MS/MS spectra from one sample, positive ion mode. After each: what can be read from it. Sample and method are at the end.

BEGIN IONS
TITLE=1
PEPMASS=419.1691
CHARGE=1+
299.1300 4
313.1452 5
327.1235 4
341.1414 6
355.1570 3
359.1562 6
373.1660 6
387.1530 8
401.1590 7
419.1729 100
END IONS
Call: Candidate ion formulas, none certain: C23H26ClF2N2O+ 0.61. If right, neutral C23H25ClF2N2O, [M+H]+. Assuming C23H26ClF2N2O+: fragment formulas: 401.1590 C23H24ClF2N2+, 359.1562 C22H25ClFO+, 355.1570 C21H24ClN2O+, 341.1414 C20H22ClN2O+, 327.1235 C19H20ClN2O+. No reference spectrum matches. Elutes at 5.3 min.

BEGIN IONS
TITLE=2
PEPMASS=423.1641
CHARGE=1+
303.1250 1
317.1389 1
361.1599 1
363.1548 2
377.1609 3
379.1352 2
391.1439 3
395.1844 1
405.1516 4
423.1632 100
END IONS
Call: Tentative composition C21H27O9+. Elutes at 5.6 min.

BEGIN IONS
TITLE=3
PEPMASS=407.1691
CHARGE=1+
283.1313 7 C18H19O3+
301.1413 8 C18H21O4+
315.1219 6 C18H19O5+ (loss of C3H8O3)
329.1379 12 C19H21O5+ (loss of C2H6O3)
343.1537 8 C20H23O5+ (loss of CH2O2 + H2O)
347.1506 10
361.1646 8
375.1478 10
389.1581 12 C21H25O7+ (loss of H2O)
407.1706 100 C21H27O8+ (precursor)
END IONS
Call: C21H27O8+; most likely C21H26O8 as [M+H]+. No structure assigned. Elutes at 5.6 min.

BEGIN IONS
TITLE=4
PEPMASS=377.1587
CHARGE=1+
257.1165 9 C16H17O3+
271.1325 11 C17H19O3+
285.1117 8 C17H17O4+ (loss of C3H8O3)
299.1275 14 C18H19O4+ (loss of C2H6O3)
313.1436 11
317.1392 15
331.1544 17
345.1367 9
359.1490 18
377.1601 100 C20H25O7+ (precursor)
END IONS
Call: C20H25O7+; most likely C20H24O7 as [M+H]+. No structure assigned. Elutes at 5.6 min.

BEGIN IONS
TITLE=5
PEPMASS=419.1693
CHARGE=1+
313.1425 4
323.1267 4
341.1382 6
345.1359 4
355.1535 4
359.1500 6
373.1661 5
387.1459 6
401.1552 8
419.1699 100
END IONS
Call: Tentative composition C22H27O8+. Elutes at 5.8 min.

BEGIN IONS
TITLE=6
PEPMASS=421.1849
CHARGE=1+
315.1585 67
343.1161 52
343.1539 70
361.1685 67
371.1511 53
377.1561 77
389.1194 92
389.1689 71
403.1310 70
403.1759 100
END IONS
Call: Tentative composition C22H29O8+. Elutes at 5.8 min.

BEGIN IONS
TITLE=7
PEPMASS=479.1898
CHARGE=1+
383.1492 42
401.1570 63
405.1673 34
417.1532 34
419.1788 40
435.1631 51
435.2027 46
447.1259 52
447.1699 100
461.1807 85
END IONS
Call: No formula scored well. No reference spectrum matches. Elutes at 5.8 min.

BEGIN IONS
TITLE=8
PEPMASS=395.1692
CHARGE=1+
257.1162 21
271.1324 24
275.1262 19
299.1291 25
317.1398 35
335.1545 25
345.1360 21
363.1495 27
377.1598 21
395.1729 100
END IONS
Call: No formula scored well. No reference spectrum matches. Elutes at 5.9 min.

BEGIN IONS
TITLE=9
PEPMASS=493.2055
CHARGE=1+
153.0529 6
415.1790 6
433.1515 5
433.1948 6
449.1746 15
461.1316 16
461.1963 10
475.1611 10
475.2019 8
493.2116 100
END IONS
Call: Tentative composition C25H33O10+. A better scan would help confirm this. Elutes at 5.9 min.

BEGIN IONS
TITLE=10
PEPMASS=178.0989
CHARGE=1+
55.0539 1 C4H7+
83.0851 8 C6H11+ (loss of C2H6ClNO)
86.0596 2 C4H8NO+ (loss of C4H9Cl)
97.1007 15 C7H13+ (loss of CH4ClNO)
100.0753 2 C5H10NO+ (loss of C3H7Cl)
100.1116 2 C6H14N+ (loss of C2H3ClO)
107.0850 2
125.0957 11
142.1223 7 C8H16NO+ (loss of HCl)
178.0985 100 C8H17ClNO+ (precursor)
END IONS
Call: [M+H]+ of C8H16ClNO; best candidate, uncertain: 8-chlorooctanamide, NC(=O)CCCCCCCCl. Elutes at 5.9 min.
Ranked candidates for C8H16ClNO [M+H]+: 8-chlorooctanamide, NC(=O)CCCCCCCCl 64%; none of these 36%

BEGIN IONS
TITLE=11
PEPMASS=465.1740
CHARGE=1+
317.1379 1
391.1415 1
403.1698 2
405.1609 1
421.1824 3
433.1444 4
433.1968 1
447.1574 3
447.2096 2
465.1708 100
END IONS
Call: Composition C23H29O10+; not identified further. A better scan would help confirm this. Elutes at 6.2 min.

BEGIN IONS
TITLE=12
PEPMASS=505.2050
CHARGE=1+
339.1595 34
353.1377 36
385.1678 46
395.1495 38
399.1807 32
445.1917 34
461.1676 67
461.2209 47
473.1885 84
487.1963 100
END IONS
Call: Tentative composition C26H33O10+. A better scan would help confirm this. Elutes at 6.2 min.

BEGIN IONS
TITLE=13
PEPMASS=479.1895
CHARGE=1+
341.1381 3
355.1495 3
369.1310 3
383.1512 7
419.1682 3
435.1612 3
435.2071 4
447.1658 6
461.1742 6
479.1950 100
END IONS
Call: Precursor loses C2H4O2 to 419.1682. No formula scored well. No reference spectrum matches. Elutes at 6.2 min.

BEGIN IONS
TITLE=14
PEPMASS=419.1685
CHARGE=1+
299.1272 6 C18H19O4+
313.1430 6 C19H21O4+
327.1218 6 C19H19O5+ (loss of C3H8O3)
341.1371 8 C20H21O5+ (loss of C2H6O3)
341.1741 6 C21H25O4+ (loss of CH2O4)
359.1494 8
373.1647 6
387.1418 6 C21H23O7+ (loss of CH4O)
401.1556 7
419.1667 100 C22H27O8+ (precursor)
END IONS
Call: Tentative composition C22H27O8+. Elutes at 6.3 min.

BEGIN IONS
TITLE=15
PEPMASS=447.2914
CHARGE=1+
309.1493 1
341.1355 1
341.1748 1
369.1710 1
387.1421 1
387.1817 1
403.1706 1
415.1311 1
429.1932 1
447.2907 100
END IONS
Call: Composition C21H44NaO8+; not identified further. Another ion of the same compound would help confirm this. Elutes at 6.3 min.

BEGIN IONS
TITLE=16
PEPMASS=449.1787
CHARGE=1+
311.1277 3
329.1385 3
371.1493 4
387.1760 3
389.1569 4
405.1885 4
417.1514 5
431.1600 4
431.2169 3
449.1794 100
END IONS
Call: Composition C23H29O9+; not identified further. A better scan would help confirm this. Elutes at 6.3 min.

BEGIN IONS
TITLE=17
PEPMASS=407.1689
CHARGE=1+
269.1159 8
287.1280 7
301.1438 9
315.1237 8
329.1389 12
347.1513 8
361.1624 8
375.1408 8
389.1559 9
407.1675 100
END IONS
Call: Composition C21H27O8+; not identified further. A better scan would help confirm this. Elutes at 6.4 min.

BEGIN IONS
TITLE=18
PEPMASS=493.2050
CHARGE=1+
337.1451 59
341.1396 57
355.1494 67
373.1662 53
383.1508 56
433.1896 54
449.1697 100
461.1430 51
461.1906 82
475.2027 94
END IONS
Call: Tentative composition C25H33O10+. A better scan would help confirm this. Elutes at 6.4 min.

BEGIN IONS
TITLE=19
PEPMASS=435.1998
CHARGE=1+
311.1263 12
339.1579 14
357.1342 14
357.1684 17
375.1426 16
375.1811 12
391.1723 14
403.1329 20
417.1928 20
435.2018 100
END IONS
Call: C23H31O8+; most likely C23H30O8 as [M+H]+. No structure assigned. Elutes at 6.4 min.

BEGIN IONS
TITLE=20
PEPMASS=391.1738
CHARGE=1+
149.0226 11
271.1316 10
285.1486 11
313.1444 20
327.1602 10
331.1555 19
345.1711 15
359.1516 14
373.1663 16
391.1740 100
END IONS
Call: Composition C21H27O7+; not identified further. A better scan would help confirm this. Elutes at 6.5 min.

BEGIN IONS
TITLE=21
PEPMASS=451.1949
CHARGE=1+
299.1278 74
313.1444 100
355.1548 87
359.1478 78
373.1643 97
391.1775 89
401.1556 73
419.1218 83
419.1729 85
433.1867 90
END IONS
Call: C23H31O9+; most likely C23H30O9 as [M+H]+. No structure assigned. Elutes at 6.5 min.

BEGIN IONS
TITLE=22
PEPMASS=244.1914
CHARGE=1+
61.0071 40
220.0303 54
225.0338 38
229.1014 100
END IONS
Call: Composition C13H26NO3+; not identified further. A better scan would help confirm this. Elutes at 6.6 min.

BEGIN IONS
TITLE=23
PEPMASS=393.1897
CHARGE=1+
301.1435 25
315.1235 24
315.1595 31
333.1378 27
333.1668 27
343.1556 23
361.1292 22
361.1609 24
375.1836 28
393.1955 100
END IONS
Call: Composition C21H29O7+; not identified further. A better scan would help confirm this. Elutes at 6.6 min.

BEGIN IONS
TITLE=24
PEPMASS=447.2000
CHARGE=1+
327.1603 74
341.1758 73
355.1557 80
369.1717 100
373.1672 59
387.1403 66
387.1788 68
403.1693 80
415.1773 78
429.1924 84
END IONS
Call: Composition C24H31O8+; not identified further. A better scan would help confirm this. Elutes at 6.7 min.

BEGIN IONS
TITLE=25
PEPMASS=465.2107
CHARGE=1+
299.1272 37 C18H19O4+
309.1494 35
345.1687 36 C20H25O5+
373.1647 40
387.1830 41
405.1500 37
421.1799 48
433.1423 100
433.1886 36
447.2117 40
END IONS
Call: Tentative composition C24H33O9+. Elutes at 6.7 min.

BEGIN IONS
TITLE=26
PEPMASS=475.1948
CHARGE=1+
337.1410 4 C21H21O4+
341.1373 3 C20H21O5+
355.1536 4 C21H23O5+
369.1679 3 C22H25O5+
397.1613 3 C23H25O6+ (loss of C2H6O3)
415.1738 5 C23H27O7+ (loss of C2H4O2)
431.2072 4
443.1689 5 C24H27O8+ (loss of CH4O)
457.1786 5
475.1960 100 C25H31O9+ (precursor)
END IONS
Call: Tentative composition C25H31O9+. A better scan would help confirm this. Elutes at 6.8 min.

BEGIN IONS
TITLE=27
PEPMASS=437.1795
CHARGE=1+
285.1113 6 C17H17O4+
299.1272 7 C18H19O4+
313.1432 6 C19H21O4+
327.1222 6 C19H19O5+
331.1544 6
345.1344 7
359.1495 7
377.1595 7
405.1501 8
437.1790 100 C22H29O9+ (precursor)
END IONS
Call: Tentative composition C22H29O9+. Elutes at 6.8 min.

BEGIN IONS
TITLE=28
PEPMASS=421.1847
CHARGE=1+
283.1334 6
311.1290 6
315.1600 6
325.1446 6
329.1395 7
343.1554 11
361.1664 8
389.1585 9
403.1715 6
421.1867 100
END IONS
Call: Precursor loses CH4O to 389.1585. No formula scored well. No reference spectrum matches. Elutes at 6.8 min.

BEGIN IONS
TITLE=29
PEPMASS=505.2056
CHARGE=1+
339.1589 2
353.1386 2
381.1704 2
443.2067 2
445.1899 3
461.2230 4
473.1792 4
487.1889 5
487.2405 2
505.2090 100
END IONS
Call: Precursor loses CH4O to 473.1792. No formula scored well. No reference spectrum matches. Elutes at 6.8 min.

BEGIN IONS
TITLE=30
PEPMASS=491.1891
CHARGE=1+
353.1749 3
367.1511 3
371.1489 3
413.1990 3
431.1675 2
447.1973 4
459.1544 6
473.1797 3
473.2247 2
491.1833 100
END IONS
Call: Precursor loses CO2 to 447.1973, C2H4O2 to 431.1675. No formula scored well. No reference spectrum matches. Elutes at 7.0 min.

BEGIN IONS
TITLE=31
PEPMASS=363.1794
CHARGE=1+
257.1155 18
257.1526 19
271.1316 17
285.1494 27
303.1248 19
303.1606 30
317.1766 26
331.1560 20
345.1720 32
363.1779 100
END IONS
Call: Composition C20H27O6+; not identified further. A better scan would help confirm this. Elutes at 7.0 min.

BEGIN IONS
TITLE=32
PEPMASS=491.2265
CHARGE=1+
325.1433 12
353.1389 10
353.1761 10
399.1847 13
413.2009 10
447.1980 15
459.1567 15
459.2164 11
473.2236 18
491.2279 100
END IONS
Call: Tentative composition C26H35O9+. A better scan would help confirm this. Elutes at 7.0 min.

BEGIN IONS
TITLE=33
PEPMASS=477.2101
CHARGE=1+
53.0192 95
53.0232 100
339.1577 89 C21H23O4+
367.1534 73 C22H23O5+
385.1646 77
399.1763 71
433.1775 72
445.1338 88
445.1902 99
459.2022 81
END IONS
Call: Composition C25H33O9+; not identified further. A better scan would help confirm this. Elutes at 7.2 min.

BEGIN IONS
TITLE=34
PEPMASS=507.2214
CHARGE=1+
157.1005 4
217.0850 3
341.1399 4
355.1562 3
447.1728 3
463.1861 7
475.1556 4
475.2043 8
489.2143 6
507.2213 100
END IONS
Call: Tentative composition C26H35O10+. Elutes at 7.2 min.

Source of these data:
Source given for the study: environmental samples
Acquired on: Q Exactive
This injection: material: deep seawater dissolved organic matter; setting: Eastern Tropical North Pacific, deep water (>500 m)
Dataset: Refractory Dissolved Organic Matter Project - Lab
